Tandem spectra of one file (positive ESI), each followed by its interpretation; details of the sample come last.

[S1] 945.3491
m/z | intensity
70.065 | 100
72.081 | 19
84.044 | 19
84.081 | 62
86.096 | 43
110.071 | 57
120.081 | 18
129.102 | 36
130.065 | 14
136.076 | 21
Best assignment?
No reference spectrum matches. No confident formula. Small ions: 130.065 C9H8N+, 110.071 C5H8N3+, 86.096 C5H12N+, 84.081 C5H10N+, 84.044 C4H6NO+, 72.081 C4H10N+, 70.065 C4H8N+. Commonly read as 110.071 (histidine immonium), 84.081 (lysine or pipecolate immonium), 84.044 (glutamate or glutamine fragment), though other structures fit. It comes off at 7.7 min.

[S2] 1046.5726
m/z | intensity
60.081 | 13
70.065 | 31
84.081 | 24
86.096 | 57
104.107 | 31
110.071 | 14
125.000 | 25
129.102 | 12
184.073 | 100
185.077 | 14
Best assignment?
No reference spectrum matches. No confident formula. Small ions: 110.071 C5H8N3+, 104.107 C5H14NO+, 86.096 C5H12N+, 84.081 C5H10N+, 70.065 C4H8N+, 60.081 C3H10N+. Commonly read as 104.107 (choline), 84.081 (lysine or pipecolate immonium), 70.065 (proline immonium), though other structures fit. It comes off at 7.7 min.

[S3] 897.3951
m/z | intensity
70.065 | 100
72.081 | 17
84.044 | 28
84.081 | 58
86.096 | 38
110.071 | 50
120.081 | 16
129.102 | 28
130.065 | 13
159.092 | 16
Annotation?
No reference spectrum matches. No confident formula. Small ions: 159.092 C10H11N2+, 130.065 C9H8N+, 110.071 C5H8N3+, 86.096 C5H12N+, 84.081 C5H10N+, 84.044 C4H6NO+, 72.081 C4H10N+, 70.065 C4H8N+. Commonly read as 159.092 (tryptophan immonium), 110.071 (histidine immonium), 86.096 (leucine or isoleucine immonium), though other structures fit. It comes off at 7.6 min.

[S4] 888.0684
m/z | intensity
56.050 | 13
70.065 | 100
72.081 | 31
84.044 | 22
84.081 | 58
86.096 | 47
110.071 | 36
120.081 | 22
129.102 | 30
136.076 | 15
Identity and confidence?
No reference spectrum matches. No confident formula. Small ions: 110.071 C5H8N3+, 86.096 C5H12N+, 84.081 C5H10N+, 84.044 C4H6NO+, 72.081 C4H10N+, 70.065 C4H8N+, 56.050 C3H6N+. Commonly read as 110.071 (histidine immonium), 86.096 (leucine or isoleucine immonium), 84.081 (lysine or pipecolate immonium), though other structures fit. It comes off at 6.5 min.

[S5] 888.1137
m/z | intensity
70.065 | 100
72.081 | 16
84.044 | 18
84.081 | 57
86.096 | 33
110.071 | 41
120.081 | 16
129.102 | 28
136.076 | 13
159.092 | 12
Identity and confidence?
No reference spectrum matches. No confident formula. Small ions: 159.092 C10H11N2+, 110.071 C5H8N3+, 86.096 C5H12N+, 84.081 C5H10N+, 84.044 C4H6NO+, 72.081 C4H10N+, 70.065 C4H8N+. Commonly read as 110.071 (histidine immonium), 86.096 (leucine or isoleucine immonium), 84.081 (lysine or pipecolate immonium), though other structures fit. It comes off at 7.6 min.

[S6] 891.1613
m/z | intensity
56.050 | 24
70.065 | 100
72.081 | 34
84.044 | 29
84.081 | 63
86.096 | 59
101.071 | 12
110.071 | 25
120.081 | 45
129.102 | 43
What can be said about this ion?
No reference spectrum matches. No confident formula. Small ions: 110.071 C5H8N3+, 101.071 C4H9N2O+, 86.096 C5H12N+, 84.081 C5H10N+, 84.044 C4H6NO+, 72.081 C4H10N+, 70.065 C4H8N+, 56.050 C3H6N+. Commonly read as 110.071 (histidine immonium), 86.096 (leucine or isoleucine immonium), 84.081 (lysine or pipecolate immonium), though other structures fit. It comes off at 6.2 min.

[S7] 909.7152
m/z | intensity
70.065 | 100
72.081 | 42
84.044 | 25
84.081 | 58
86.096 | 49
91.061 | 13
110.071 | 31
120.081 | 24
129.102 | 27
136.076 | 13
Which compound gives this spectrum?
Likely the lipid CAR 18:0;O (C25H49NO5, [2M+Na]+). Another ion of the same compound would help confirm this. It comes off at 6.7 min.
Assigned peaks: 86.096 C5H12N+ | 84.081 C5H10N+ | 84.044 C4H6NO+ | 72.081 C4H10N+ | 70.065 C4H8N+

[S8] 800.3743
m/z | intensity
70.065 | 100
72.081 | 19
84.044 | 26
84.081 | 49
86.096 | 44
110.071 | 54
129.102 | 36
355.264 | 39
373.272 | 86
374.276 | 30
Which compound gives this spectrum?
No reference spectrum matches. No confident formula. Small ions: 110.071 C5H8N3+, 86.096 C5H12N+, 84.081 C5H10N+, 84.044 C4H6NO+, 72.081 C4H10N+, 70.065 C4H8N+. Commonly read as 110.071 (histidine immonium), 86.096 (leucine or isoleucine immonium), 84.081 (lysine or pipecolate immonium), though other structures fit. It comes off at 6.1 min.

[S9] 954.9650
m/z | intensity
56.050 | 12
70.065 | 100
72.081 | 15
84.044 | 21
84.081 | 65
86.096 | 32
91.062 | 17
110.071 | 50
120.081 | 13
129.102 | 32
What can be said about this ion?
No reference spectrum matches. No confident formula. Small ions: 110.071 C5H8N3+, 86.096 C5H12N+, 84.081 C5H10N+, 84.044 C4H6NO+, 72.081 C4H10N+, 70.065 C4H8N+, 56.050 C3H6N+. Commonly read as 110.071 (histidine immonium), 86.096 (leucine or isoleucine immonium), 84.081 (lysine or pipecolate immonium), though other structures fit. It comes off at 7.6 min.

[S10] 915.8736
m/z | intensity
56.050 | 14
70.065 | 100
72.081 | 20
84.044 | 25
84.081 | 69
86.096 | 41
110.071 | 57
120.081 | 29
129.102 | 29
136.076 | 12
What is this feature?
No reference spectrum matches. No confident formula. Small ions: 110.071 C5H8N3+, 86.096 C5H12N+, 84.081 C5H10N+, 84.044 C4H6NO+, 72.081 C4H10N+, 70.065 C4H8N+, 56.050 C3H6N+. Commonly read as 110.071 (histidine immonium), 86.096 (leucine or isoleucine immonium), 84.081 (lysine or pipecolate immonium), though other structures fit. It comes off at 6.9 min.

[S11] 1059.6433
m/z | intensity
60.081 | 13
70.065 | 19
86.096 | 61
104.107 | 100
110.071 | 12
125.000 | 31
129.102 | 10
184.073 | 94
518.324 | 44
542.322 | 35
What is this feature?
Tentatively the lipid LPC 19:4 (C27H48NO7P, [2M+H]+). Another ion of the same compound would help confirm this. It comes off at 7.0 min.
Assigned peaks: 184.073 C5H15NO4P+ | 125.000 C2H6O4P+ | 104.107 C5H14NO+ | 86.096 C5H12N+ | 70.065 C4H8N+ | 60.081 C3H10N+

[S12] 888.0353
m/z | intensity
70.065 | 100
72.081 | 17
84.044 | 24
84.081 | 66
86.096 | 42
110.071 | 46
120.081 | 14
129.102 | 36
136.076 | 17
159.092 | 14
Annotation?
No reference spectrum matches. No confident formula. Small ions: 159.092 C10H11N2+, 110.071 C5H8N3+, 86.096 C5H12N+, 84.081 C5H10N+, 84.044 C4H6NO+, 72.081 C4H10N+, 70.065 C4H8N+. Commonly read as 110.071 (histidine immonium), 86.096 (leucine or isoleucine immonium), 84.081 (lysine or pipecolate immonium), though other structures fit. It comes off at 7.6 min.

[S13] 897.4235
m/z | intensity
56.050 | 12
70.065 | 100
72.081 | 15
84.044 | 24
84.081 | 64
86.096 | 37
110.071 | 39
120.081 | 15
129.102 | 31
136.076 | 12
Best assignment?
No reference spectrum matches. No confident formula. Small ions: 110.071 C5H8N3+, 86.096 C5H12N+, 84.081 C5H10N+, 84.044 C4H6NO+, 72.081 C4H10N+, 70.065 C4H8N+, 56.050 C3H6N+. Commonly read as 110.071 (histidine immonium), 86.096 (leucine or isoleucine immonium), 84.081 (lysine or pipecolate immonium), though other structures fit. It comes off at 7.0 min.

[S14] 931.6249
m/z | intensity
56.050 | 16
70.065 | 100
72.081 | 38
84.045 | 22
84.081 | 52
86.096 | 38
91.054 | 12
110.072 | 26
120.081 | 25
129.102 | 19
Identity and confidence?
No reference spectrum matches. No confident formula. Small ions: 91.054 C7H7+, 86.096 C5H12N+, 84.081 C5H10N+, 84.045 C4H6NO+, 72.081 C4H10N+, 70.065 C4H8N+, 56.050 C3H6N+. Commonly read as 86.096 (leucine or isoleucine immonium), 84.081 (lysine or pipecolate immonium), 84.045 (glutamate or glutamine fragment), though other structures fit. It comes off at 6.3 min.

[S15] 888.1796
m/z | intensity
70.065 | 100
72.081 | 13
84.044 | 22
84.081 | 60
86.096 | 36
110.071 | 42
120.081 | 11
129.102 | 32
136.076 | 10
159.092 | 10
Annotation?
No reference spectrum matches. No confident formula. Small ions: 159.092 C10H11N2+, 110.071 C5H8N3+, 86.096 C5H12N+, 84.081 C5H10N+, 84.044 C4H6NO+, 72.081 C4H10N+, 70.065 C4H8N+. Commonly read as 110.071 (histidine immonium), 86.096 (leucine or isoleucine immonium), 84.081 (lysine or pipecolate immonium), though other structures fit. It comes off at 7.4 min.

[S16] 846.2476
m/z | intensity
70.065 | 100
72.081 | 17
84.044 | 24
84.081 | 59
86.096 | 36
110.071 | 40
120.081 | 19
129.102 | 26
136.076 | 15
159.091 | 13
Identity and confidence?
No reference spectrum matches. No confident formula. Small ions: 159.091 C10H11N2+, 110.071 C5H8N3+, 86.096 C5H12N+, 84.081 C5H10N+, 84.044 C4H6NO+, 72.081 C4H10N+, 70.065 C4H8N+. Commonly read as 110.071 (histidine immonium), 86.096 (leucine or isoleucine immonium), 84.081 (lysine or pipecolate immonium), though other structures fit. It comes off at 6.9 min.

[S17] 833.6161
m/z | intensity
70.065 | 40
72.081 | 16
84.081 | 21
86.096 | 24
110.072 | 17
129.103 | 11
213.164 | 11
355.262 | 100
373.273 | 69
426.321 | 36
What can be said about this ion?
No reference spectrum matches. No confident formula. Small ions: 86.096 C5H12N+, 84.081 C5H10N+, 72.081 C4H10N+, 70.065 C4H8N+. Commonly read as 86.096 (leucine or isoleucine immonium), 84.081 (lysine or pipecolate immonium), 70.065 (proline immonium), though other structures fit. It comes off at 6.2 min.

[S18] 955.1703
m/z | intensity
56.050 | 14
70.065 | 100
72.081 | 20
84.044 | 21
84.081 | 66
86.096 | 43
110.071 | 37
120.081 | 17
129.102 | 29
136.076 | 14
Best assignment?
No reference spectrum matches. No confident formula. Small ions: 110.071 C5H8N3+, 86.096 C5H12N+, 84.081 C5H10N+, 84.044 C4H6NO+, 72.081 C4H10N+, 70.065 C4H8N+, 56.050 C3H6N+. Commonly read as 110.071 (histidine immonium), 86.096 (leucine or isoleucine immonium), 84.081 (lysine or pipecolate immonium), though other structures fit. It comes off at 7.2 min.

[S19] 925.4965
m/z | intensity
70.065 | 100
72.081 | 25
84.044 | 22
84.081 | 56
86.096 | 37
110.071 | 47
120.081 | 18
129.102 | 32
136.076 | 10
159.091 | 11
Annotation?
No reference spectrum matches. No confident formula. Small ions: 159.091 C10H11N2+, 110.071 C5H8N3+, 86.096 C5H12N+, 84.081 C5H10N+, 84.044 C4H6NO+, 72.081 C4H10N+, 70.065 C4H8N+. Commonly read as 110.071 (histidine immonium), 86.096 (leucine or isoleucine immonium), 84.081 (lysine or pipecolate immonium), though other structures fit. It comes off at 7.3 min.

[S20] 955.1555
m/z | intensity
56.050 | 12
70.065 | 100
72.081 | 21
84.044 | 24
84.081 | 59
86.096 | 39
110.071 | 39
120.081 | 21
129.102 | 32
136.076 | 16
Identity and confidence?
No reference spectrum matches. No confident formula. Small ions: 110.071 C5H8N3+, 86.096 C5H12N+, 84.081 C5H10N+, 84.044 C4H6NO+, 72.081 C4H10N+, 70.065 C4H8N+, 56.050 C3H6N+. Commonly read as 110.071 (histidine immonium), 84.081 (lysine or pipecolate immonium), 84.044 (glutamate or glutamine fragment), though other structures fit. It comes off at 7.1 min.

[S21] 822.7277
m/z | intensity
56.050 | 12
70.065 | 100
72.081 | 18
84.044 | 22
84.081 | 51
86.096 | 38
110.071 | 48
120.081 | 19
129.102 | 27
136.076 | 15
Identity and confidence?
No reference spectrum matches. No confident formula. Small ions: 110.071 C5H8N3+, 86.096 C5H12N+, 84.081 C5H10N+, 84.044 C4H6NO+, 72.081 C4H10N+, 70.065 C4H8N+, 56.050 C3H6N+. Commonly read as 110.071 (histidine immonium), 86.096 (leucine or isoleucine immonium), 84.081 (lysine or pipecolate immonium), though other structures fit. It comes off at 7.5 min.

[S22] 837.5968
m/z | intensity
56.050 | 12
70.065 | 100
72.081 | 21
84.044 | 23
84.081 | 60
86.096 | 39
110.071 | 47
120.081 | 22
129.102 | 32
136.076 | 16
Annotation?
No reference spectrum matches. No confident formula. Small ions: 110.071 C5H8N3+, 86.096 C5H12N+, 84.081 C5H10N+, 84.044 C4H6NO+, 72.081 C4H10N+, 70.065 C4H8N+, 56.050 C3H6N+. Commonly read as 110.071 (histidine immonium), 86.096 (leucine or isoleucine immonium), 84.081 (lysine or pipecolate immonium), though other structures fit. It comes off at 7.5 min.

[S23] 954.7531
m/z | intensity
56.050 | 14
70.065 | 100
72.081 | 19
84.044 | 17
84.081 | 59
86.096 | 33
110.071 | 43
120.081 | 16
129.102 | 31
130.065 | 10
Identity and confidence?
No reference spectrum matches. No confident formula. Small ions: 130.065 C9H8N+, 86.096 C5H12N+, 84.081 C5H10N+, 84.044 C4H6NO+, 72.081 C4H10N+, 70.065 C4H8N+, 56.050 C3H6N+. Commonly read as 86.096 (leucine or isoleucine immonium), 84.081 (lysine or pipecolate immonium), 84.044 (glutamate or glutamine fragment), though other structures fit. It comes off at 7.3 min.

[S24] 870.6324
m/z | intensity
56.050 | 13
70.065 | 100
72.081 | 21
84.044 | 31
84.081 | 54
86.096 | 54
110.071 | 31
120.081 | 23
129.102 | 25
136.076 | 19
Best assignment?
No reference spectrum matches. No confident formula. Small ions: 110.071 C5H8N3+, 86.096 C5H12N+, 84.081 C5H10N+, 84.044 C4H6NO+, 72.081 C4H10N+, 70.065 C4H8N+, 56.050 C3H6N+. Commonly read as 110.071 (histidine immonium), 86.096 (leucine or isoleucine immonium), 84.081 (lysine or pipecolate immonium), though other structures fit. It comes off at 6.6 min.

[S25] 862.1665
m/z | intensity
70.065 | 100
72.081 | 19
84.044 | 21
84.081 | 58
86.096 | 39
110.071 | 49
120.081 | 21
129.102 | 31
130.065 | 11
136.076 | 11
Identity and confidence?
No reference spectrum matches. No confident formula. Small ions: 130.065 C9H8N+, 110.071 C5H8N3+, 86.096 C5H12N+, 84.081 C5H10N+, 84.044 C4H6NO+, 72.081 C4H10N+, 70.065 C4H8N+. Commonly read as 110.071 (histidine immonium), 86.096 (leucine or isoleucine immonium), 84.081 (lysine or pipecolate immonium), though other structures fit. It comes off at 6.4 min.

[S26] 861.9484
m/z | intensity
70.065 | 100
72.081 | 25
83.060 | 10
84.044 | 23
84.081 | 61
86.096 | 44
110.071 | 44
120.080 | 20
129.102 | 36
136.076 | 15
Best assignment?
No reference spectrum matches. No confident formula. Small ions: 110.071 C5H8N3+, 86.096 C5H12N+, 84.081 C5H10N+, 84.044 C4H6NO+, 83.060 C4H7N2+, 72.081 C4H10N+, 70.065 C4H8N+. Commonly read as 110.071 (histidine immonium), 86.096 (leucine or isoleucine immonium), 84.081 (lysine or pipecolate immonium), though other structures fit. It comes off at 6.5 min.

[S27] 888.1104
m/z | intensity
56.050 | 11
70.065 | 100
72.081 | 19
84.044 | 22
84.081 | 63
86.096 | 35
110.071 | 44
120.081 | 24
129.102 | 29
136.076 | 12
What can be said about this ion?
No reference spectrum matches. No confident formula. Small ions: 110.071 C5H8N3+, 86.096 C5H12N+, 84.081 C5H10N+, 84.044 C4H6NO+, 72.081 C4H10N+, 70.065 C4H8N+, 56.050 C3H6N+. Commonly read as 110.071 (histidine immonium), 86.096 (leucine or isoleucine immonium), 84.081 (lysine or pipecolate immonium), though other structures fit. It comes off at 7.2 min.

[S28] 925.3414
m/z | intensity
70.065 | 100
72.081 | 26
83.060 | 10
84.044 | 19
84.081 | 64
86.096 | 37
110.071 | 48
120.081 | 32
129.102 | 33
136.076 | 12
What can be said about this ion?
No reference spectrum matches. No confident formula. Small ions: 110.071 C5H8N3+, 86.096 C5H12N+, 84.081 C5H10N+, 84.044 C4H6NO+, 83.060 C4H7N2+, 72.081 C4H10N+, 70.065 C4H8N+. Commonly read as 110.071 (histidine immonium), 86.096 (leucine or isoleucine immonium), 84.081 (lysine or pipecolate immonium), though other structures fit. It comes off at 6.8 min.

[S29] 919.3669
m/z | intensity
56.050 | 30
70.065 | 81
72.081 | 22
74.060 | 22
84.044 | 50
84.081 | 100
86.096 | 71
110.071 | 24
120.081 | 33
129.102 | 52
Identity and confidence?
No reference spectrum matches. No confident formula. Small ions: 86.096 C5H12N+, 84.081 C5H10N+, 84.044 C4H6NO+, 74.060 C3H8NO+, 72.081 C4H10N+, 70.065 C4H8N+, 56.050 C3H6N+. Commonly read as 86.096 (leucine or isoleucine immonium), 84.081 (lysine or pipecolate immonium), 84.044 (glutamate or glutamine fragment), though other structures fit. It comes off at 6.2 min.

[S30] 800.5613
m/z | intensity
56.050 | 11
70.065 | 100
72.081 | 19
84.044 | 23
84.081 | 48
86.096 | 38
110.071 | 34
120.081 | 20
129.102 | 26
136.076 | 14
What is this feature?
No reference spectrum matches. No confident formula. Small ions: 110.071 C5H8N3+, 86.096 C5H12N+, 84.081 C5H10N+, 84.044 C4H6NO+, 72.081 C4H10N+, 70.065 C4H8N+, 56.050 C3H6N+. Commonly read as 110.071 (histidine immonium), 86.096 (leucine or isoleucine immonium), 84.081 (lysine or pipecolate immonium), though other structures fit. It comes off at 6.7 min.

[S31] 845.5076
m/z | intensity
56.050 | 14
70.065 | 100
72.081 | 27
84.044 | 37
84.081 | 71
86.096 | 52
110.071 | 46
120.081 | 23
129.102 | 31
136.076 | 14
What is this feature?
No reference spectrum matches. No confident formula. Small ions: 110.071 C5H8N3+, 86.096 C5H12N+, 84.081 C5H10N+, 84.044 C4H6NO+, 72.081 C4H10N+, 70.065 C4H8N+, 56.050 C3H6N+. Commonly read as 110.071 (histidine immonium), 86.096 (leucine or isoleucine immonium), 84.081 (lysine or pipecolate immonium), though other structures fit. It comes off at 6.3 min.

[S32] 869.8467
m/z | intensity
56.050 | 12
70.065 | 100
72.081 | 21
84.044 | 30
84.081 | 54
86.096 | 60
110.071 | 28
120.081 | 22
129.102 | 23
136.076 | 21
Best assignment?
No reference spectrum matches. No confident formula. Small ions: 110.071 C5H8N3+, 86.096 C5H12N+, 84.081 C5H10N+, 84.044 C4H6NO+, 72.081 C4H10N+, 70.065 C4H8N+, 56.050 C3H6N+. Commonly read as 110.071 (histidine immonium), 86.096 (leucine or isoleucine immonium), 84.081 (lysine or pipecolate immonium), though other structures fit. It comes off at 6.2 min.

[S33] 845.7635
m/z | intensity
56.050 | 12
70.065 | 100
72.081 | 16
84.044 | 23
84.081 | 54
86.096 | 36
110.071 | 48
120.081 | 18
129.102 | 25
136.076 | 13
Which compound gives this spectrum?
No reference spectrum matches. No confident formula. Small ions: 110.071 C5H8N3+, 86.096 C5H12N+, 84.081 C5H10N+, 84.044 C4H6NO+, 72.081 C4H10N+, 70.065 C4H8N+, 56.050 C3H6N+. Commonly read as 110.071 (histidine immonium), 86.096 (leucine or isoleucine immonium), 84.081 (lysine or pipecolate immonium), though other structures fit. It comes off at 7.6 min.

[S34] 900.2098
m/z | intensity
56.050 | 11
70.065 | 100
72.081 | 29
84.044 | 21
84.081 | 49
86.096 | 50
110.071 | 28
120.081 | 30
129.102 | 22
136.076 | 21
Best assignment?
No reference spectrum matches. No confident formula. Small ions: 110.071 C5H8N3+, 86.096 C5H12N+, 84.081 C5H10N+, 84.044 C4H6NO+, 72.081 C4H10N+, 70.065 C4H8N+, 56.050 C3H6N+. Commonly read as 110.071 (histidine immonium), 86.096 (leucine or isoleucine immonium), 84.081 (lysine or pipecolate immonium), though other structures fit. It comes off at 6.2 min.

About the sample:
Source: Mus musculus
MS platform: Q Exactive
Sample metadata: material: liver; extract: 70% methanol; genotype: Baat knockout
Project: BAAT knockout mouse metabolome
